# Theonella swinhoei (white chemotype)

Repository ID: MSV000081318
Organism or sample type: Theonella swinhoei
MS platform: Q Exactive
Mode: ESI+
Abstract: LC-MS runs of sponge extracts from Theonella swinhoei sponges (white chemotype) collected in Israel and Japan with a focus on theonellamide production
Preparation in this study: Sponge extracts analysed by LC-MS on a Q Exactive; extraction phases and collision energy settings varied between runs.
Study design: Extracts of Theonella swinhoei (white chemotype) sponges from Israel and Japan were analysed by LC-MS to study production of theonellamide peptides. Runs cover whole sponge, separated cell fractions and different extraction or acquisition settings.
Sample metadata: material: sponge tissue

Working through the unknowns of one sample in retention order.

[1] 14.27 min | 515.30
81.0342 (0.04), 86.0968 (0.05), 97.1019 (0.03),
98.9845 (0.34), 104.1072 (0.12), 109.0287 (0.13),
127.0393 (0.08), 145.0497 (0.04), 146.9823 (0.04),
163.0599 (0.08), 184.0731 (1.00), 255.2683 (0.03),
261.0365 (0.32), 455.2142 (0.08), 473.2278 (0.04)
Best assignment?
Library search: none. Formula: undetermined. Small ions: 127.0393 C6H7O3+, 109.0287 C6H5O2+, 104.1072 C5H14NO+.

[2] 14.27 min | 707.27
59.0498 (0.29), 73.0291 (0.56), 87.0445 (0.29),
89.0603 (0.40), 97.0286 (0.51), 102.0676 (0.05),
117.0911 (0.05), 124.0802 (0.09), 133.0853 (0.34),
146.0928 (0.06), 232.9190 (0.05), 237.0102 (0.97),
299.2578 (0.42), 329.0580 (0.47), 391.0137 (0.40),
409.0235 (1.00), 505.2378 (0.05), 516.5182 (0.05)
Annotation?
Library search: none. Formula: undetermined. Small ions: 146.0928 C5H12N3O2+, 117.0911 C6H13O2+, 97.0286 C5H5O2+, 89.0603 C4H9O2+, 87.0445 C4H7O2+, 73.0291 C3H5O2+, 59.0498 C3H7O+.

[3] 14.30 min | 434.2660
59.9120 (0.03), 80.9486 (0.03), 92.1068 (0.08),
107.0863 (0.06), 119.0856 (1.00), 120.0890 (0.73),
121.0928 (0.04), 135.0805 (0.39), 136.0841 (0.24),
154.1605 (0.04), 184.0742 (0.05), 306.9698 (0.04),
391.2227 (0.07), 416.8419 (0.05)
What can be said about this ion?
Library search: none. Formula: undetermined. Small ions: 119.0856 C9H11+, 107.0863 C8H11+.

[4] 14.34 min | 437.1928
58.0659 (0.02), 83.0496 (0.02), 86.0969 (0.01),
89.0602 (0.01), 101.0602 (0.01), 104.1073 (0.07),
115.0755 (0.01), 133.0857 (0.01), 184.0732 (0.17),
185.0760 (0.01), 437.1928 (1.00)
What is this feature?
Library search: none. Formula: undetermined. Small ions: 104.1073 C5H14NO+, 101.0602 C5H9O2+, 83.0496 C5H7O+, 58.0659 C3H8N+.

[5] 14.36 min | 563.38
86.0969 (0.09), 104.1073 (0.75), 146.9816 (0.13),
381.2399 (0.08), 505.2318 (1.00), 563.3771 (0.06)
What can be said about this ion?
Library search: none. Formula: undetermined. Small ions: 104.1073 C5H14NO+, 86.0969 C5H12N+.

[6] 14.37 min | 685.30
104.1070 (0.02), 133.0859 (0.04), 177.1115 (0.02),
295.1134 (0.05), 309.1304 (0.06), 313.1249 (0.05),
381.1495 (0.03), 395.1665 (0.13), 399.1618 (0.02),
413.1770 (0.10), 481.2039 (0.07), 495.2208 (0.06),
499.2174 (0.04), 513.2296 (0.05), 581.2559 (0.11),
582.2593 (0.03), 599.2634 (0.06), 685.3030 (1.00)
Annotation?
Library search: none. Formula: undetermined. Small ions: 104.1070 C5H14NO+.

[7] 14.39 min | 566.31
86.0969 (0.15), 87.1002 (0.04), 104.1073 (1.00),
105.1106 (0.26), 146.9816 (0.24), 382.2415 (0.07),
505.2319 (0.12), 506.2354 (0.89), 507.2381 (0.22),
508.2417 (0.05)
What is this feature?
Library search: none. Formula: undetermined. Small ions: 104.1073 C5H14NO+, 86.0969 C5H12N+.

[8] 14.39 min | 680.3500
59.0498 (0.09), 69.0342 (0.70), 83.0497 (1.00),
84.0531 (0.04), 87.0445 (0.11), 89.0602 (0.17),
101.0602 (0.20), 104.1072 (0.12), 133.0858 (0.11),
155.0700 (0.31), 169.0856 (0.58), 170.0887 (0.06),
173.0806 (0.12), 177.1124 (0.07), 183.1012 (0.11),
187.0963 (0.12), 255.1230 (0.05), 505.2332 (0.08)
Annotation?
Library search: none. Formula: undetermined. Small ions: 104.1072 C5H14NO+, 101.0602 C5H9O2+, 89.0602 C4H9O2+, 87.0445 C4H7O2+, 83.0497 C5H7O+, 69.0342 C4H5O+, 59.0498 C3H7O+.

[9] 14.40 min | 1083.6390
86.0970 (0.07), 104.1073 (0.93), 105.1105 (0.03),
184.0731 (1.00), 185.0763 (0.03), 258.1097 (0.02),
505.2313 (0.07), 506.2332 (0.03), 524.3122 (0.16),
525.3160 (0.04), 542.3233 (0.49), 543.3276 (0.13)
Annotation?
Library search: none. Formula: undetermined. Small ions: 104.1073 C5H14NO+, 86.0970 C5H12N+.

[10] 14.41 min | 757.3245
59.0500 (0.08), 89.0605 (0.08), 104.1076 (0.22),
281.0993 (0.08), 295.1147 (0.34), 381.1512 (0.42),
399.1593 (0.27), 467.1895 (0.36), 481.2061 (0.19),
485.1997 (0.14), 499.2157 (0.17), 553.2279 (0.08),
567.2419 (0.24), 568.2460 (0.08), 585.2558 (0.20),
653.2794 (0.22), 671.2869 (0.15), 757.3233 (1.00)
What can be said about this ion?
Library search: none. Formula: undetermined. Small ions: 104.1076 C5H14NO+, 89.0605 C4H9O2+.

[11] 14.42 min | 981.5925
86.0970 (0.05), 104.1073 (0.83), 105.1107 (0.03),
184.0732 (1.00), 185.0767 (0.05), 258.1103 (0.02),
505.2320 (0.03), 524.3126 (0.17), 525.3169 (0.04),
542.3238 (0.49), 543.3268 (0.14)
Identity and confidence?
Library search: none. Formula: undetermined. Small ions: 104.1073 C5H14NO+, 86.0970 C5H12N+.

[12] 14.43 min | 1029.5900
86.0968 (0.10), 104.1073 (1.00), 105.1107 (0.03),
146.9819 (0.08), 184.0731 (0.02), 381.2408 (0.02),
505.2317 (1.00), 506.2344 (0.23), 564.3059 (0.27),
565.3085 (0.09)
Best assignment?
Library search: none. Formula: undetermined. Small ions: 104.1073 C5H14NO+, 86.0968 C5H12N+.

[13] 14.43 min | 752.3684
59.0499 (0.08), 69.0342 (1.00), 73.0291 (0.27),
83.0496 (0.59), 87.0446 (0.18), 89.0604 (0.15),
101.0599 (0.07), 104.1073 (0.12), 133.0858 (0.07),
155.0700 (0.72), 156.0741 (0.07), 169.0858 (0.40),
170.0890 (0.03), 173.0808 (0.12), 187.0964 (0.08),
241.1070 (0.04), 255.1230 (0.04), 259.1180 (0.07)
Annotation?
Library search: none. Formula: undetermined. Small ions: 104.1073 C5H14NO+, 101.0599 C5H9O2+, 89.0604 C4H9O2+, 87.0446 C4H7O2+, 83.0496 C5H7O+, 73.0291 C3H5O2+, 69.0342 C4H5O+, 59.0499 C3H7O+.

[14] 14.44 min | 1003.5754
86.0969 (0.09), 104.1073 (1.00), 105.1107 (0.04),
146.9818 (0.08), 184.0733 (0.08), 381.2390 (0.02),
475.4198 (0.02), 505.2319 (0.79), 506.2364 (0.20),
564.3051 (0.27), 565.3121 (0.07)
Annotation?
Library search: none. Formula: undetermined. Small ions: 104.1073 C5H14NO+, 86.0969 C5H12N+.

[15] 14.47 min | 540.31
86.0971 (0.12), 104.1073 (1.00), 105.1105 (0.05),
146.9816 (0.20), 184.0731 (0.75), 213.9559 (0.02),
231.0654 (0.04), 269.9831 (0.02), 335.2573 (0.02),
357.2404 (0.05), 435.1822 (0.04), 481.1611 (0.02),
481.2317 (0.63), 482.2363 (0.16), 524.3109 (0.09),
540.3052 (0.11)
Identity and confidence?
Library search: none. Formula: undetermined. Small ions: 104.1073 C5H14NO+, 86.0971 C5H12N+.

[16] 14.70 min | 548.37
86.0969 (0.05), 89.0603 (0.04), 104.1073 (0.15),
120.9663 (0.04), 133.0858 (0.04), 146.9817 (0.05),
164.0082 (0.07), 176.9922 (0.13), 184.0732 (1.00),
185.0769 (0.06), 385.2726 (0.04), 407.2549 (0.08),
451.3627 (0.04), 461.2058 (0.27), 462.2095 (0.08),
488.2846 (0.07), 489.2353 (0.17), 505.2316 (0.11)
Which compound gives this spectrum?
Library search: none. Formula: undetermined. Small ions: 104.1073 C5H14NO+, 86.0969 C5H12N+.

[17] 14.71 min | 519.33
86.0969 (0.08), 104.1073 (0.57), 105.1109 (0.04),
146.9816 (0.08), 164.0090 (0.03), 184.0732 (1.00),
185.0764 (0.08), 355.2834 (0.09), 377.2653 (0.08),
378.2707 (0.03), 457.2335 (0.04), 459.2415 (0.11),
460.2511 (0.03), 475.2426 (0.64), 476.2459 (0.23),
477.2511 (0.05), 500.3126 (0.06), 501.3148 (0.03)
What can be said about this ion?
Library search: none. Formula: undetermined. Small ions: 104.1073 C5H14NO+, 86.0969 C5H12N+.

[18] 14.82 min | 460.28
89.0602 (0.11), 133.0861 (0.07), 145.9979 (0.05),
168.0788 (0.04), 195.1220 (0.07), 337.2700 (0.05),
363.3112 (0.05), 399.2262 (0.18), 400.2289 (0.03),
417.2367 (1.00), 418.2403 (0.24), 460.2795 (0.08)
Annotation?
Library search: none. Formula: undetermined. Small ions: 133.0861 C6H13O3+, 89.0602 C4H9O2+.

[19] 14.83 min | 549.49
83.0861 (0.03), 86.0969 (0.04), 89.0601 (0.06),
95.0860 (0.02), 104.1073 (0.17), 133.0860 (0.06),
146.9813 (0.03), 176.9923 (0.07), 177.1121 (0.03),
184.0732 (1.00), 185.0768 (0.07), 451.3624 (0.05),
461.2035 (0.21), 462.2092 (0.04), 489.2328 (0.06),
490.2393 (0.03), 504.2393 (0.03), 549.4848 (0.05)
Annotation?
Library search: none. Formula: undetermined. Small ions: 133.0860 C6H13O3+, 104.1073 C5H14NO+, 89.0601 C4H9O2+.

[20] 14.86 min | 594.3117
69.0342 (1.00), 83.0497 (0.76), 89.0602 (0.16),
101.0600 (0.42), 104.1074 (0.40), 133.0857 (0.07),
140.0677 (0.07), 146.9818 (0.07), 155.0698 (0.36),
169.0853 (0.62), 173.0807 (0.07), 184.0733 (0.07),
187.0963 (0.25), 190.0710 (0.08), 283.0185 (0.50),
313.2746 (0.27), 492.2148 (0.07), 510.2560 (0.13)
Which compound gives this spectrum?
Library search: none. Formula: undetermined. Small ions: 104.1074 C5H14NO+, 101.0600 C5H9O2+, 89.0602 C4H9O2+, 83.0497 C5H7O+, 69.0342 C4H5O+.

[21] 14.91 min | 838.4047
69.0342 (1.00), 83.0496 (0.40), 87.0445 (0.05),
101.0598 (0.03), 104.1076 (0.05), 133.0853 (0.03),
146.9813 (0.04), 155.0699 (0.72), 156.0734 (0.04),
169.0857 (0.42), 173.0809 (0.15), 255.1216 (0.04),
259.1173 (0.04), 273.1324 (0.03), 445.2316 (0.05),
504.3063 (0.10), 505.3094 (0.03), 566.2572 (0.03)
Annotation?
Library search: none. Formula: undetermined. Small ions: 83.0496 C5H7O+, 69.0342 C4H5O+.

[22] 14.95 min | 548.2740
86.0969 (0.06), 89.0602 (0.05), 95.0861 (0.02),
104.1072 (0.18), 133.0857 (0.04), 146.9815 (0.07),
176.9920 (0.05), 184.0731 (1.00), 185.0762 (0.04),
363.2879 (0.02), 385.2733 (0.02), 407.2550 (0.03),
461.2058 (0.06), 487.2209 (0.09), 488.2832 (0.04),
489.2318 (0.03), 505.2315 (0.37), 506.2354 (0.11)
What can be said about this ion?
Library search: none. Formula: undetermined. Small ions: 104.1072 C5H14NO+, 89.0602 C4H9O2+, 86.0969 C5H12N+.

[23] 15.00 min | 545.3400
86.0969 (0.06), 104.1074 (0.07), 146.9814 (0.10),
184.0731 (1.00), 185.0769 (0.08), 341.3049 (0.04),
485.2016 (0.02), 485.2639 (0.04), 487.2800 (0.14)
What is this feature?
Tentative composition C26H52NNaO7P+. The selected precursor is its M+1 isotope peak. Estimated probability 0.84.

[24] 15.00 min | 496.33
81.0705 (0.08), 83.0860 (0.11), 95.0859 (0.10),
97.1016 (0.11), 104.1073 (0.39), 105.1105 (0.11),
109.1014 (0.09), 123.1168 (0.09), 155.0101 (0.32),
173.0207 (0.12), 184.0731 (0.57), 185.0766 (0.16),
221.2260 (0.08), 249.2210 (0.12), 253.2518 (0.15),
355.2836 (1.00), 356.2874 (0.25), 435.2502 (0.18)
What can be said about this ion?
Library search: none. Formula: undetermined. Small ions: 123.1168 C9H15+, 109.1014 C8H13+, 104.1073 C5H14NO+, 97.1016 C7H13+, 95.0859 C7H11+, 83.0860 C6H11+, 81.0705 C6H9+.

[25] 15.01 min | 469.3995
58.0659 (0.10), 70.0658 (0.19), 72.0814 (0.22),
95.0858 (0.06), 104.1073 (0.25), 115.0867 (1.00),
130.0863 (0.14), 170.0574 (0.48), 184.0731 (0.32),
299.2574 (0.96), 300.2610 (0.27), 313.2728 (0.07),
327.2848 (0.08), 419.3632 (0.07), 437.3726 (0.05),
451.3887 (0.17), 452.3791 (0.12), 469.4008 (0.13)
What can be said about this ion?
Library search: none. Formula: undetermined. Small ions: 115.0867 C5H11N2O+, 104.1073 C5H14NO+, 95.0858 C7H11+, 72.0814 C4H10N+, 70.0658 C4H8N+, 58.0659 C3H8N+.
